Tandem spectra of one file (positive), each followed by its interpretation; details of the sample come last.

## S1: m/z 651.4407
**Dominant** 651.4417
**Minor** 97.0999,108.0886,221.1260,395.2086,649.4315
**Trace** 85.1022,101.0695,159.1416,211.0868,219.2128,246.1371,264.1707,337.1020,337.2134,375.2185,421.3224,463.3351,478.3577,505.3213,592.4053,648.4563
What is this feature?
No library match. No formula scored well. Low-mass fragments fit 101.0695 C4H9N2O+, 97.0999 C7H13+, 85.1022 C6H13+. RT = 491 s

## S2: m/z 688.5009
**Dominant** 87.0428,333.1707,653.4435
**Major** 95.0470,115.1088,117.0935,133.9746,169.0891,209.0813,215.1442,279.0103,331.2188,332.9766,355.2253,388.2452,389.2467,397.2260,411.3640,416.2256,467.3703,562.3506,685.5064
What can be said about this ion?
Best ion formula, uncertain: C37H70NO10+. A better scan would help confirm this. RT = 496 s

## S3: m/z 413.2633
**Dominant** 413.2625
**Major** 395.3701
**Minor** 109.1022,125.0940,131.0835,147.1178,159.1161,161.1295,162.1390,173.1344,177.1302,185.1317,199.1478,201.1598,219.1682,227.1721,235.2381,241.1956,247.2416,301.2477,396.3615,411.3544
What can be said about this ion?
Best ion formula, uncertain: C24H38NaO4+. RT = 508 s.
Assigned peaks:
- 109.1022 C8H13+
- 125.0940 C6H14NaO+
- 147.1178 C11H15+
- 159.1161 C12H15+
- 185.1317 C14H17+
- 199.1478 C15H19+
- 241.1956 C18H25+
- 247.2416 C18H31+
- 301.2477 C19H34NaO+
- 413.2625 C24H38NaO4+ precursor
Chance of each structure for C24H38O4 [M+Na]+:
- Apocholic acid, CC(CCC(=O)O)C1CCC2=C3CCC4CC(O)CCC4(C)C3CC(O)C21C (50%)
- not listed (50%)

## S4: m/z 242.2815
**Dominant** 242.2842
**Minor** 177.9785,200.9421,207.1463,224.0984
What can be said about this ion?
Best ion formula, uncertain: C16H36N+. A better scan would help confirm this. RT = 502 s

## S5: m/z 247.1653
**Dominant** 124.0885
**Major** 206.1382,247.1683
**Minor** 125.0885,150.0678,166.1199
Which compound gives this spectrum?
The ion is C12H19N6+. A better scan would help confirm this. Much of the strong signal is not assigned to this ion. RT = 503 s

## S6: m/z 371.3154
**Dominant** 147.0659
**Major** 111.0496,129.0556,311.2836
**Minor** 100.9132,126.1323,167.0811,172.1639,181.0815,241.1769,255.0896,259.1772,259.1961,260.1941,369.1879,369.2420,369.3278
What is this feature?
The ion is C22H43O4+. Much of the strong signal is not assigned to this ion. RT = 508 s

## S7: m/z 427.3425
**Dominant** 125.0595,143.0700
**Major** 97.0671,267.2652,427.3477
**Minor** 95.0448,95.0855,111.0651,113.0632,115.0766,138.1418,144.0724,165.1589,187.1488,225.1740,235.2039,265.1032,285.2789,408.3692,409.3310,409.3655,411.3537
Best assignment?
Best ion formula, uncertain: C25H47O5+. RT = 496 s.
Assigned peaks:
- 95.0855 C7H11+
- 125.0595 C7H9O2+
- 143.0700 C7H11O3+
- 187.1488 C14H19+
- 235.2039 C16H27O+
- 285.2789 C18H37O2+
- 409.3310 C25H45O4+ loss of H2O

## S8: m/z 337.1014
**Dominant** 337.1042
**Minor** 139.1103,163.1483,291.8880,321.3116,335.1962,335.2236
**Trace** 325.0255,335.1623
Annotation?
Best ion formula, uncertain: C18H18NaO5+. A better scan would help confirm this. RT = 499 s

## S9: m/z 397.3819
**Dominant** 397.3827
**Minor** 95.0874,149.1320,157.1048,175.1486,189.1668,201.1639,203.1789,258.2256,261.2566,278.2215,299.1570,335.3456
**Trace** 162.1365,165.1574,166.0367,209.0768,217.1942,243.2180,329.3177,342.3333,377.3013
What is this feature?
The ion is C29H49+. A better scan would help confirm this. RT = 502 s

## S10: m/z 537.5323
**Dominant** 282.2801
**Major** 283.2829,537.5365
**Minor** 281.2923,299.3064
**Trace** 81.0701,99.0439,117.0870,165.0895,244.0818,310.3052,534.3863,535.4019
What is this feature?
Tentatively N-[2-(hexadecanoylamino)ethyl]hexadecanamide, CCCCCCCCCCCCCCCC(=O)NCCNC(=O)CCCCCCCCCCCCCCC or a related isomer (C34H68N2O2, [M+H]+). A better scan would help confirm this. RT = 503 s.
Assigned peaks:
- 282.2801 C18H36NO+
- 299.3064 C18H39N2O+
- 537.5365 C34H69N2O2+ precursor
Chance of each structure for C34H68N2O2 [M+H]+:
- N-[2-(hexadecanoylamino)ethyl]hexadecanamide, CCCCCCCCCCCCCCCC(=O)NCCNC(=O)CCCCCCCCCCCCCCC (59%)
- not listed (41%)

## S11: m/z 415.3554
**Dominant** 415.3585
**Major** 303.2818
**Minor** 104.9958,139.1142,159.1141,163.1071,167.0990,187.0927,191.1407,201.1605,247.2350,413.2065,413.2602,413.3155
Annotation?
Best ion formula, uncertain: C28H47O2+. A better scan would help confirm this. Much of the strong signal is not assigned to this ion. RT = 504 s

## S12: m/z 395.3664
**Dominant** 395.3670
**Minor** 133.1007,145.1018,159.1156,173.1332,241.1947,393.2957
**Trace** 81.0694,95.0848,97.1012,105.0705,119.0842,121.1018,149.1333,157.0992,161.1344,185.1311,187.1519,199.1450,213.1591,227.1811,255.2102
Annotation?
Best ion formula, uncertain: C29H47+. A better scan would help confirm this. RT = 509 s.
Assigned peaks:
- 81.0694 C6H9+
- 95.0848 C7H11+
- 97.1012 C7H13+
- 105.0705 C8H9+
- 119.0842 C9H11+
- 121.1018 C9H13+
- 133.1007 C10H13+
- 145.1018 C11H13+
- 149.1333 C11H17+
- 159.1156 C12H15+
- 173.1332 C13H17+
- 185.1311 C14H17+
- 241.1947 C18H25+
- 255.2102 C19H27+
- 395.3670 C29H47+ precursor

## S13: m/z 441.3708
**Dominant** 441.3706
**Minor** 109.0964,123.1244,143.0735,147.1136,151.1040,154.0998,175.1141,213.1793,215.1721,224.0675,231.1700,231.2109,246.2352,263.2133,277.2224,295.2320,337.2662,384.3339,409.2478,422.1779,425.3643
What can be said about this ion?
Best ion formula, uncertain: C30H49O2+. A better scan would help confirm this. RT = 490 s

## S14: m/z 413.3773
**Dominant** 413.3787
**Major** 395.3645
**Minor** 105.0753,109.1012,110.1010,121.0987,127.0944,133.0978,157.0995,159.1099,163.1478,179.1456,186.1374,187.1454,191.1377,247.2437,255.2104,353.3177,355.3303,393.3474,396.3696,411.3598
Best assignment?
The ion is C29H49O+. RT = 509 s

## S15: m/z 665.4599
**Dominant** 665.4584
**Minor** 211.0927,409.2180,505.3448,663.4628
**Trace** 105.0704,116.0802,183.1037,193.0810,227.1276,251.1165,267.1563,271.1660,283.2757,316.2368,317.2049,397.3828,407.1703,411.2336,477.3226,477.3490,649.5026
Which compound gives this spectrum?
The ion is C36H66NaO9+. Another ion of the same compound would help confirm this. RT = 499 s

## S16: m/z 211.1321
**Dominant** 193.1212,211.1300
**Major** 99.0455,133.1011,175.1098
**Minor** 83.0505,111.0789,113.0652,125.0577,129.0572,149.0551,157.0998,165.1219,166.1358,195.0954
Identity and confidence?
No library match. No formula scored well. Losses from the precursor: H2O to 193.1212, 3 H2O to 157.0998. Low-mass fragments fit 133.1011 C10H13+. RT = 505 s

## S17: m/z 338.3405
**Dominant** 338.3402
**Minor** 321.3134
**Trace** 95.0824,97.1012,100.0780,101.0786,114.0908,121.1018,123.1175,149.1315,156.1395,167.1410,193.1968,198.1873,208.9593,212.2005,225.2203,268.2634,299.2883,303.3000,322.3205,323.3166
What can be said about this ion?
Probably FA 22:1 amide, C22H43NO, as [M+H]+. RT = 505 s.
Assigned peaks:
- 97.1012 C7H13+
- 114.0908 C6H12NO+
- 121.1018 C9H13+
- 123.1175 C9H15+
- 149.1315 C11H17+
- 212.2005 C13H26NO+
- 225.2203 C15H29O+
- 268.2634 C17H34NO+ loss of C5H10
- 321.3134 C22H41O+ loss of NH3
- 338.3402 C22H44NO+ precursor

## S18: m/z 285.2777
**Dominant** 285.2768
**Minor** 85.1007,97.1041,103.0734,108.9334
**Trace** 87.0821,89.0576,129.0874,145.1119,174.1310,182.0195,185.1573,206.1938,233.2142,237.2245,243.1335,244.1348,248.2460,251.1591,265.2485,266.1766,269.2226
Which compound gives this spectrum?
Best ion formula, uncertain: C18H37O2+. RT = 493 s

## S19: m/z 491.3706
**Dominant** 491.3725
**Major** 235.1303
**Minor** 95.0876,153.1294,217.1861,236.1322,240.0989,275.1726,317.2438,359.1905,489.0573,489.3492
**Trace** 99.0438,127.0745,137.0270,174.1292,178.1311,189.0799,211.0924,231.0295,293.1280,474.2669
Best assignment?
Best ion formula, uncertain: C30H51O5+. A better scan would help confirm this. RT = 502 s

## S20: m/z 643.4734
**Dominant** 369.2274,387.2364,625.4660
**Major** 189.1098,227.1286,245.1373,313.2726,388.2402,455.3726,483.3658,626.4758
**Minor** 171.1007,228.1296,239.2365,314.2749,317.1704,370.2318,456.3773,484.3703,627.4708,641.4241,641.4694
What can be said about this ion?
Best ion formula, uncertain: C36H67O9+. RT = 499 s.
Assigned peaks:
- 171.1007 C9H15O3+
- 227.1286 C12H19O4+
- 239.2365 C16H31O+
- 245.1373 C12H21O5+
- 313.2726 C19H37O3+
- 369.2274 C20H33O6+
- 387.2364 C20H35O7+
- 455.3726 C27H51O5+
- 483.3658 C28H51O6+
- 625.4660 C36H65O8+ loss of H2O

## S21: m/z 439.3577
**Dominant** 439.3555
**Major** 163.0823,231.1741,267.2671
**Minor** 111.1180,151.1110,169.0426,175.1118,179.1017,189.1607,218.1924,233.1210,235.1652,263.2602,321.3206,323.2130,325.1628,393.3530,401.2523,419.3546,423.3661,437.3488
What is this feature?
Best ion formula, uncertain: C30H47O2+. RT = 501 s

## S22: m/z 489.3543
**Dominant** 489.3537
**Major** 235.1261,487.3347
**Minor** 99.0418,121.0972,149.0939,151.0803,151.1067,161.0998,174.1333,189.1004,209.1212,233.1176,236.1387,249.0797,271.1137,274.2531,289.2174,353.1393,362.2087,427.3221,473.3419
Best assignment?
Best ion formula, uncertain: C30H49O5+. A better scan would help confirm this. Much of the strong signal is not assigned to this ion. RT = 509 s

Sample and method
Instrument: maXis
Run type: blank
Title: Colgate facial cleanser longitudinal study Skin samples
